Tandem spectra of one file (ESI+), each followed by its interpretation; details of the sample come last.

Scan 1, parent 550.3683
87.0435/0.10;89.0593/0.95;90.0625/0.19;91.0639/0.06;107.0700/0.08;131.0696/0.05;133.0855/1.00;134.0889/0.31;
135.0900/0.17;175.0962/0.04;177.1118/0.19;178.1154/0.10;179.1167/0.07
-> Fragments with one fitting formula: 133.0855 C6H13O3+, 107.0700 C4H11O3+, 89.0593 C4H9O2+, 87.0435 C4H7O2+. Possible markers: 133.0855 (polyethylene glycol unit), 89.0593 (polyethylene glycol unit). Retention time: 3.8 min.

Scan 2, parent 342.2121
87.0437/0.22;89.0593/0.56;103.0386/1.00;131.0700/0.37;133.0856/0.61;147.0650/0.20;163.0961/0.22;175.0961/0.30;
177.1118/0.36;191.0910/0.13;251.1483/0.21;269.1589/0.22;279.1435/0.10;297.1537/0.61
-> Tentatively CCOC(=O)COCCOCCOCCOCCOCCO or a related isomer (C14H28O8, [M+NH4]+). Estimated probability 0.51. Retention time: 2.7 min.
Peak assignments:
297.1537 C12H25O8+ loss of C2H7N
279.1435 C12H23O7+ loss of C2H9NO
269.1589 C11H25O7+ loss of C3H7NO
251.1483 C11H23O6+ loss of C3H9NO2
177.1118 C8H17O4+
175.0961 C8H15O4+
163.0961 C7H15O4+
147.0650 C6H11O4+
133.0856 C6H13O3+
131.0700 C6H11O3+
103.0386 C4H7O3+
89.0593 C4H9O2+
87.0437 C4H7O2+
Ranked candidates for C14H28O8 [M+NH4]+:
CCOC(=O)COCCOCCOCCOCCOCCO (0.42)
none of these (0.58)

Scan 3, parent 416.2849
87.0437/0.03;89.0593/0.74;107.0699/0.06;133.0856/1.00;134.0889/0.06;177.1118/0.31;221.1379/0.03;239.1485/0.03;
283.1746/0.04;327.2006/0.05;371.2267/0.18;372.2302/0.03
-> Ion C18H42NO9+, likely [M+NH4]+ of C18H38O9; structure open. Estimated probability 0.84. Retention time: 3.1 min.
Peak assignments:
371.2267 C16H35O9+ loss of C2H7N
327.2006 C14H31O8+ loss of C4H11NO
283.1746 C12H27O7+
177.1118 C8H17O4+
133.0856 C6H13O3+
107.0699 C4H11O3+
89.0593 C4H9O2+
Ranked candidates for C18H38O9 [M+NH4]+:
3,6,9,12,15,18,21,24-octaoxahexacosan-1-ol, CCOCCOCCOCCOCCOCCOCCOCCOCCO (0.41)
none of these (0.59)

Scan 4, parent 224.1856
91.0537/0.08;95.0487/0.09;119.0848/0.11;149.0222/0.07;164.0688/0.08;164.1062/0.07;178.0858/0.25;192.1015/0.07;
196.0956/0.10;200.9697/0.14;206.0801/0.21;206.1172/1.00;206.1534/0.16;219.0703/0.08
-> Not annotated. Retention time: 2.8 min.

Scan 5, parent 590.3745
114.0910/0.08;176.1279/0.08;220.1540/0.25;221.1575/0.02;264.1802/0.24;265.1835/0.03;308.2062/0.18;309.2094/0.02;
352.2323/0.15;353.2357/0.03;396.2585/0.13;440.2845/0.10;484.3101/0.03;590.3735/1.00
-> Ion formula probably C26H56NO13+. Estimated probability 0.53. Retention time: 3.3 min.
Peak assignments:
590.3735 C26H56NO13+ (precursor)
484.3101 C22H46NO10+
440.2845 C20H42NO9+
396.2585 C18H38NO8+
352.2323 C16H34NO7+
308.2062 C14H30NO6+
264.1802 C12H26NO5+
220.1540 C10H22NO4+
176.1279 C8H18NO3+
114.0910 C6H12NO+
Ranked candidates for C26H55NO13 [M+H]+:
OCCOCCOCCOCCOCCOCCNCCOCCOCCOCCOCCOCCOCCO (0.06)
NCCOCCOCCOCCOCCOCCOCCOCCOCCOCCOCCOCCOCCO (0.05)
none of these (0.89)

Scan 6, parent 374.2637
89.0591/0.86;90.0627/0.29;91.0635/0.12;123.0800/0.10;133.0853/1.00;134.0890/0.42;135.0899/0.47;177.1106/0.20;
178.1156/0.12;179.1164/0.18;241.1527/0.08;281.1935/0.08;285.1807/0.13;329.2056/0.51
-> Ion formula probably C18H36N3O5+. This ion alone may not settle the call. Estimated probability 0.53. Retention time: 3.0 min.
Peak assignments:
329.2056 C16H29N2O5+ loss of C2H7N
285.1807 C14H25N2O4+ loss of C4H11NO
123.0800 C8H11O+

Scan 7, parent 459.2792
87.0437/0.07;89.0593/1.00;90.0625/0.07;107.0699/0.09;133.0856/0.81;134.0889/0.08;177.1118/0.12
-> [M+H]+ of C20H42O11, probably decaethylene glycol, OCCOCCOCCOCCOCCOCCOCCOCCOCCOCCO. Estimated probability 0.71. Retention time: 3.6 min.
Peak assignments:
177.1118 C8H17O4+ (*CCOCCOCCOCCO)
133.0856 C6H13O3+ (*CCOCCOCCO)
107.0699 C4H11O3+ (*OCCOCCO)
89.0593 C4H9O2+ (*CCOCCO)
87.0437 C4H7O2+
Ranked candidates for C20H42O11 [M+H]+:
decaethylene glycol, OCCOCCOCCOCCOCCOCCOCCOCCOCCOCCO (0.71)
none of these (0.29)

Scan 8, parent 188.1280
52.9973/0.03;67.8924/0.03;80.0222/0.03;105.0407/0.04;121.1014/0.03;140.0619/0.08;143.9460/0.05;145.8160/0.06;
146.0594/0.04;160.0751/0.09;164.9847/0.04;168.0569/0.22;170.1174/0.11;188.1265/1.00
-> Ion formula C9H18NO3+; adduct and structure open. This scan alone may not settle the call. Retention time: 3.5 min.

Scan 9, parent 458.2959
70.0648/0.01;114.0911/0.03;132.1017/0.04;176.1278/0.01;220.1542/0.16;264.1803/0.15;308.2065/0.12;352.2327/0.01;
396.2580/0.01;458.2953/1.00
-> Ion C20H44NO10+, likely [M+H]+ of C20H43NO10; structure open. Estimated probability 0.80. Retention time: 2.7 min.
Peak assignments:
458.2953 C20H44NO10+ (precursor)
396.2580 C18H38NO8+ loss of C2H6O2
352.2327 C16H34NO7+
308.2065 C14H30NO6+
264.1803 C12H26NO5+
220.1542 C10H22NO4+
176.1278 C8H18NO3+
132.1017 C6H14NO2+
114.0911 C6H12NO+
Ranked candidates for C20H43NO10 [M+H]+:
OCCOCCOCCOCCNCCOCCOCCOCCOCCOCCO (0.26)
OCCOCCOCCOCCN(CCOCCOCCO)CCOCCOCCO (in silico) (0.03)
OCCOCCOCCOCCN(CCOCCO)CCOCCOCCOCCO (in silico) (0.03)
none of these (0.68)

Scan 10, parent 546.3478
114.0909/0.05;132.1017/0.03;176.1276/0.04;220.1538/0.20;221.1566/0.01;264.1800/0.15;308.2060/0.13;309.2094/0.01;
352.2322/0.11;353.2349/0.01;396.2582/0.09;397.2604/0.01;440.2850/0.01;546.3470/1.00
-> Ion C24H52NO12+, likely [M+H]+ of C24H51NO12; structure open. Estimated probability 0.73. Retention time: 3.2 min.
Peak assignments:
546.3470 C24H52NO12+ (precursor)
440.2850 C20H42NO9+
396.2582 C18H38NO8+
352.2322 C16H34NO7+
308.2060 C14H30NO6+
264.1800 C12H26NO5+
220.1538 C10H22NO4+
176.1276 C8H18NO3+
132.1017 C6H14NO2+
114.0909 C6H12NO+
Ranked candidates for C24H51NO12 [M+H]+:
OCCOCCOCCOCCOCCOCCNCCOCCOCCOCCOCCOCCO (0.10)
OCCOCCOCCOCCNCCOCCOCCOCCOCCOCCOCCOCCO (0.08)
OCCOCCOCCOCCOCCNCCOCCOCCOCCOCCOCCOCCO (0.05)
none of these (0.77)

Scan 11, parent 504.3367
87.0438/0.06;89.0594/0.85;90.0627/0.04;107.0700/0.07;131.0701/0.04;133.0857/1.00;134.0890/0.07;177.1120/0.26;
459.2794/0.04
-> Tentatively CCOCCOCCOCCOCCOCCOCCOCCOCCOCCOCCO (C22H46O11, [M+NH4]+). Estimated probability 0.64. Retention time: 3.6 min.
Peak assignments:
177.1120 C8H17O4+
133.0857 C6H13O3+
107.0700 C4H11O3+
89.0594 C4H9O2+
87.0438 C4H7O2+
Ranked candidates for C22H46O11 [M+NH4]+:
CCOCCOCCOCCOCCOCCOCCOCCOCCOCCOCCO (0.64)
OCCOCCOCCOCCOCCCCOCCOCCOCCOCCOCCO (0.03)
none of these (0.33)

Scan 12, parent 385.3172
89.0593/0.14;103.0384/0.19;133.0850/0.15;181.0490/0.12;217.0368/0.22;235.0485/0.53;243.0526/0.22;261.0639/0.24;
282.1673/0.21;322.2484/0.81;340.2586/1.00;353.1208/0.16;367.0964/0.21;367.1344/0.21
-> Precursor loses C2H7N to 340.2586. Fragments with one fitting formula: 103.0384 C4H7O3+, 89.0593 C4H9O2+. Retention time: 3.3 min.

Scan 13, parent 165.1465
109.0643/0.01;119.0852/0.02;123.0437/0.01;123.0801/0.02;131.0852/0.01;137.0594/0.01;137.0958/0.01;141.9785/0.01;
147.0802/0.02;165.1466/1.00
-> Ion formula probably C11H18N+. The selected precursor is its M+1 isotope peak. Retention time: 3.1 min.

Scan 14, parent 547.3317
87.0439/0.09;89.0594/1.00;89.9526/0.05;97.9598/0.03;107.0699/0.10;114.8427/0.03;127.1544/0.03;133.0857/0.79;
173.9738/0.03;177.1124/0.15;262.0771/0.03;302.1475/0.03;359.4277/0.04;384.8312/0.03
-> [M+H]+ of C24H50O13, probably dodecaethylene glycol, OCCOCCOCCOCCOCCOCCOCCOCCOCCOCCOCCOCCO. Estimated probability 0.82. Retention time: 4.0 min.
Peak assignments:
177.1124 C8H17O4+ (*CCOCCOCCOCCO)
133.0857 C6H13O3+ (*CCOCCOCCO)
107.0699 C4H11O3+ (*OCCOCCO)
89.0594 C4H9O2+ (*CCOCCO)
87.0439 C4H7O2+
Ranked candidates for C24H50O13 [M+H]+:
dodecaethylene glycol, OCCOCCOCCOCCOCCOCCOCCOCCOCCOCCOCCOCCO (0.82)
none of these (0.18)

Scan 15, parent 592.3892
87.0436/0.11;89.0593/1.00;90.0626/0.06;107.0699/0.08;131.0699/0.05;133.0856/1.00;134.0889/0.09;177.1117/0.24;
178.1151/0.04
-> Ion C26H58NO13+, likely [M+NH4]+ of C26H54O13; structure open. Estimated probability 0.77. Retention time: 4.0 min.
Peak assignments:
177.1117 C8H17O4+
133.0856 C6H13O3+
131.0699 C6H11O3+
107.0699 C4H11O3+
89.0593 C4H9O2+
87.0436 C4H7O2+
Ranked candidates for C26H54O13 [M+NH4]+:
CCOCCOCCOCCOCCOCCOCCOCCOCCOCCOCCOCCOCCO (0.43)
OCCOCCOCCOCCOCCOCCCCOCCOCCOCCOCCOCCOCCO (0.05)
none of these (0.52)

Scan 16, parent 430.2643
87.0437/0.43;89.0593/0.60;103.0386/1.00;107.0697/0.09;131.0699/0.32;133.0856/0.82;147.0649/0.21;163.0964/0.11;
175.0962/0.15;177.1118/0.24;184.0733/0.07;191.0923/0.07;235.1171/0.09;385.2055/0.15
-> Tentatively CCOC(=O)COCCOCCOCCOCCOCCOCCOCCO (C18H36O10, [M+NH4]+). Estimated probability 0.68. Retention time: 3.3 min.
Peak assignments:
385.2055 C16H33O10+ loss of C2H7N
235.1171 C10H19O6+
177.1118 C8H17O4+
175.0962 C8H15O4+
163.0964 C7H15O4+
147.0649 C6H11O4+
133.0856 C6H13O3+
131.0699 C6H11O3+
107.0697 C4H11O3+
103.0386 C4H7O3+
89.0593 C4H9O2+
87.0437 C4H7O2+
Ranked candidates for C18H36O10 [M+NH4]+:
CCOC(=O)COCCOCCOCCOCCOCCOCCOCCO (0.68)
COC(=O)CCOCCOCCOCCOCCOCCOCCOCCO (0.05)
none of these (0.27)

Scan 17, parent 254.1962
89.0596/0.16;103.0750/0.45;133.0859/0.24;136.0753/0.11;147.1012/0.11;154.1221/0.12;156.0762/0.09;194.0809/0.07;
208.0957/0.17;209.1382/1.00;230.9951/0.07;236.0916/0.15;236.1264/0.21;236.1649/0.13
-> Ion C11H28NO5+, likely [M+NH4]+ of C11H24O5; structure open. Estimated probability 0.79. Retention time: 2.4 min.
Peak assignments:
209.1382 C9H21O5+ loss of C2H7N
154.1221 C9H16NO+
133.0859 C6H13O3+
103.0750 C5H11O2+
89.0596 C4H9O2+
Ranked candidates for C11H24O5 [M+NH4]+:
1-[2-[2-(2-ethoxyethoxy)ethoxy]ethoxy]-2-methoxyethane, CCOCCOCCOCCOCCOC (0.15)
none of these (0.85)

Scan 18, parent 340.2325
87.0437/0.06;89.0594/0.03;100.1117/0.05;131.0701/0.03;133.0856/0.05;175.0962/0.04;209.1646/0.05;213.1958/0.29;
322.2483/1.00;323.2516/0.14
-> Ion formula probably C15H34NO7+. This scan alone may not settle the call. Retention time: 3.5 min.

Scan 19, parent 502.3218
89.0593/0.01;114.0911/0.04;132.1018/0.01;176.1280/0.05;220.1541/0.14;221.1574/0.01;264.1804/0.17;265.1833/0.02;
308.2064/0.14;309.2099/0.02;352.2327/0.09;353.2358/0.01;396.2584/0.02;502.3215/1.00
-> Ion formula probably C22H48NO11+. Estimated probability 0.63. Retention time: 2.9 min.
Peak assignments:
502.3215 C22H48NO11+ (precursor)
396.2584 C18H38NO8+
352.2327 C16H34NO7+
308.2064 C14H30NO6+
264.1804 C12H26NO5+
220.1541 C10H22NO4+
176.1280 C8H18NO3+
132.1018 C6H14NO2+
114.0911 C6H12NO+
89.0593 C4H9O2+
Ranked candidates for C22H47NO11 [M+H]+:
OCCOCCOCCOCCNCCOCCOCCOCCOCCOCCOCCO (0.09)
OCCOCCOCCOCCOCCNCCOCCOCCOCCOCCOCCO (0.07)
OCCOCCOCCOCCOCCN(CCO)CCOCCOCCOCCOCCO (in silico) (0.03)
OCCOCCOCCOCCN(CCOCCOCCO)CCOCCOCCOCCO (in silico) (0.03)
none of these (0.78)

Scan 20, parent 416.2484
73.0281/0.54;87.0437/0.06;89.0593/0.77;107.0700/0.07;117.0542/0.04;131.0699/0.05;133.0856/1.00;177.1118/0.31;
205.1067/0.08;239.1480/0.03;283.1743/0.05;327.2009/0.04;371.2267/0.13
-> Ion C17H38NO10+, likely [M+NH4]+ of C17H34O10; structure open. Class: Carboxylic acids and derivatives. Estimated probability 0.89. Retention time: 3.8 min.
Peak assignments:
371.2267 C16H35O9+ loss of CH3NO
283.1743 C12H27O7+
205.1067 C9H17O5+
177.1118 C8H17O4+
133.0856 C6H13O3+
131.0699 C6H11O3+
117.0542 C5H9O3+
107.0700 C4H11O3+
89.0593 C4H9O2+
87.0437 C4H7O2+
73.0281 C3H5O2+
Ranked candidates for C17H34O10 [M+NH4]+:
O=COCCOCCOCCOCCOCCOCCOCCOCCO (in silico) (0.21)
none of these (0.79)

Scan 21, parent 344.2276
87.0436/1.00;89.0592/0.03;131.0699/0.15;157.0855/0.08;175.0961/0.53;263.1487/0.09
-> Tentatively heptaethylene glycol, OCCOCCOCCOCCOCCOCCOCCO (C14H30O8, [M+NH4]+). Estimated probability 0.67. Retention time: 2.3 min.
Peak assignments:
263.1487 C12H23O6+ loss of C2H11NO2
175.0961 C8H15O4+
157.0855 C8H13O3+
131.0699 C6H11O3+
87.0436 C4H7O2+
Ranked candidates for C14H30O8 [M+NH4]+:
heptaethylene glycol, OCCOCCOCCOCCOCCOCCOCCO (0.67)
none of these (0.33)

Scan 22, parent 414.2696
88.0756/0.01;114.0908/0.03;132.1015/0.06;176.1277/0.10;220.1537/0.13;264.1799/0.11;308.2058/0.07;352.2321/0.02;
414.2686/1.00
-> Ion C18H40NO9+, likely [M+H]+ of C18H39NO9; structure open. Estimated probability 0.82. Retention time: 2.4 min.
Peak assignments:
414.2686 C18H40NO9+ (precursor)
352.2321 C16H34NO7+ loss of C2H6O2
308.2058 C14H30NO6+
264.1799 C12H26NO5+
220.1537 C10H22NO4+
176.1277 C8H18NO3+
132.1015 C6H14NO2+
114.0908 C6H12NO+
88.0756 C4H10NO+
Ranked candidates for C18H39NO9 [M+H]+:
OCCOCCOCCNCCOCCOCCOCCOCCOCCO (0.19)
OCCOCCOCCN(CCOCCOCCO)CCOCCOCCO (0.11)
OCCOCCOCCOCCOCCN(CCOCCO)CCOCCO (in silico) (0.03)
none of these (0.67)

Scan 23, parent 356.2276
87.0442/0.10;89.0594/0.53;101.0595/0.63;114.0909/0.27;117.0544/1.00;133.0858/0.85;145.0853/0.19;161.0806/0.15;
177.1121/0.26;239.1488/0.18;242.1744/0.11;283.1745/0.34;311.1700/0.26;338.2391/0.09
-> Ion formula probably C15H34NO8+. Estimated probability 0.89. Retention time: 3.3 min.
Peak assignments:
311.1700 C13H27O8+ loss of C2H7N
283.1745 C12H27O7+ loss of C3H7NO
242.1744 C13H24NO3+
239.1488 C10H23O6+
177.1121 C8H17O4+
161.0806 C7H13O4+
145.0853 C7H13O3+
133.0858 C6H13O3+
117.0544 C5H9O3+
101.0595 C5H9O2+
89.0594 C4H9O2+
87.0442 C4H7O2+

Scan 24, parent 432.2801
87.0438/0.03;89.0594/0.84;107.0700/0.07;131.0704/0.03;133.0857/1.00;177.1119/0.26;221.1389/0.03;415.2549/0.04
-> [M+NH4]+ of C18H38O10, probably Nonaethylene glycol, OCCOCCOCCOCCOCCOCCOCCOCCOCCO. Estimated probability 0.88. Retention time: 3.4 min.
Peak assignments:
177.1119 C8H17O4+ (*CCOCCOCCOCCO)
133.0857 C6H13O3+ (*CCOCCOCCO)
107.0700 C4H11O3+ (*OCCOCCO)
89.0594 C4H9O2+ (*CCOCCO)
Ranked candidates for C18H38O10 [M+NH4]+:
Nonaethylene glycol, OCCOCCOCCOCCOCCOCCOCCOCCOCCO (0.88)
none of these (0.12)

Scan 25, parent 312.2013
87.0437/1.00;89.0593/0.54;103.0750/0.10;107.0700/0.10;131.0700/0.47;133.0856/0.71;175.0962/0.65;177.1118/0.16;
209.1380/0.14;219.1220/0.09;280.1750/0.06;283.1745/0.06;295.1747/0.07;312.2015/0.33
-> Ion C13H30NO7+, likely [M+NH4]+ of C13H26O7; structure open. Estimated probability 0.80. Retention time: 3.6 min.
Peak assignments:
312.2015 C13H30NO7+ (precursor)
295.1747 C13H27O7+ loss of NH3
283.1745 C12H27O7+ loss of CH3N
280.1750 C12H26NO6+ loss of CH4O
219.1220 C10H19O5+ loss of C3H11NO2
209.1380 C9H21O5+
177.1118 C8H17O4+
133.0856 C6H13O3+
131.0700 C6H11O3+
107.0700 C4H11O3+
103.0750 C5H11O2+
89.0593 C4H9O2+
87.0437 C4H7O2+
Ranked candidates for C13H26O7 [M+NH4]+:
COCCOCCOCCOCCOCCC(=O)OC (0.29)
OCCOCCOCCOCCOCCOCC1CO1 (0.04)
COCCOCCOCCOCCOCCOCC=O (0.04)
none of these (0.63)

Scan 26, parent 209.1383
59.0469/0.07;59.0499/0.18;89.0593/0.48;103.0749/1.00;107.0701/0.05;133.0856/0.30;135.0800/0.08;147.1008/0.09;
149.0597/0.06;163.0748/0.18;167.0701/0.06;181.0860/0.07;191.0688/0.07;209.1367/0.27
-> [M+H]+ of C9H20O5, probably COCCOCCOCCOCCO. Estimated probability 0.79. Retention time: 2.5 min.
Peak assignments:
209.1367 C9H21O5+ (precursor)
147.1008 C7H15O3+ (*CCOCCOCCOC)
133.0856 C6H13O3+ loss of C3H8O2
107.0701 C4H11O3+ (*OCCOCCO)
103.0749 C5H11O2+ (*CCOCCOC)
89.0593 C4H9O2+
59.0499 C3H7O+
Ranked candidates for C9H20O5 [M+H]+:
COCCOCCOCCOCCO (0.79)
none of these (0.21)

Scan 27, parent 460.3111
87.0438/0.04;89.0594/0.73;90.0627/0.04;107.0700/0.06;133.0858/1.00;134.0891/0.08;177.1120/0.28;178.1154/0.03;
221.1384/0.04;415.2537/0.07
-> Tentatively PEG-10EO, CCOCCOCCOCCOCCOCCOCCOCCOCCOCCO (C20H42O10, [M+NH4]+). Estimated probability 0.55. Retention time: 3.4 min.
Peak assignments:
415.2537 C18H39O10+ loss of C2H7N
177.1120 C8H17O4+
133.0858 C6H13O3+
107.0700 C4H11O3+
89.0594 C4H9O2+
87.0438 C4H7O2+
Ranked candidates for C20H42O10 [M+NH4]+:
PEG-10EO, CCOCCOCCOCCOCCOCCOCCOCCOCCOCCO (0.55)
none of these (0.45)

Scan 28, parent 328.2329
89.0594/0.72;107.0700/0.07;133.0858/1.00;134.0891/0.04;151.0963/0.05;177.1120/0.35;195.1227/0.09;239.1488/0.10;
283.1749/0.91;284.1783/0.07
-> Tentatively CCOCCOCCOCCOCCOCCOCCO (C14H30O7, [M+NH4]+). Estimated probability 0.63. Retention time: 2.5 min.
Peak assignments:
283.1749 C12H27O7+ loss of C2H7N
239.1488 C10H23O6+ loss of C4H11NO
195.1227 C8H19O5+
177.1120 C8H17O4+
151.0963 C6H15O4+
133.0858 C6H13O3+
107.0700 C4H11O3+
89.0594 C4H9O2+
Ranked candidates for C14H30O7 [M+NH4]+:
CCOCCOCCOCCOCCOCCOCCO (0.63)
none of these (0.37)

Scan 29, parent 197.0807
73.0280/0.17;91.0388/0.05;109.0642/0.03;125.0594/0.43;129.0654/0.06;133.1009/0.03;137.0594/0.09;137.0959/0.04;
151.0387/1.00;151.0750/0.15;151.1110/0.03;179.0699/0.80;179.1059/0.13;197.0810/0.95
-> Tentatively beta-Hydroxypropiovanillone, COc1cc(C(=O)CCO)ccc1O (C10H12O4, [M+H]+). Estimated probability 0.56. Retention time: 3.1 min.
Peak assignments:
197.0810 C10H13O4+ (precursor)
179.0699 C10H11O3+ loss of H2O
151.0750 C9H11O2+ loss of CH2O2
151.0387 C8H7O3+ loss of C2H6O
137.0594 C8H9O2+ loss of C2H4O2
125.0594 C7H9O2+ loss of C3H4O2
91.0388 C3H7O3+
73.0280 C3H5O2+
Ranked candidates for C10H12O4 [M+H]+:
beta-Hydroxypropiovanillone, COc1cc(C(=O)CCO)ccc1O (0.56)
3-hydroxy-1-(3-hydroxy-4-methoxyphenyl)propan-1-one, COc1ccc(C(=O)CCO)cc1O (0.03)
none of these (0.41)

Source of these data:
Source given for the study: environmental samples
Instrument: LTQ Orbitrap Elite
Material: sea spray aerosol on filter
Project: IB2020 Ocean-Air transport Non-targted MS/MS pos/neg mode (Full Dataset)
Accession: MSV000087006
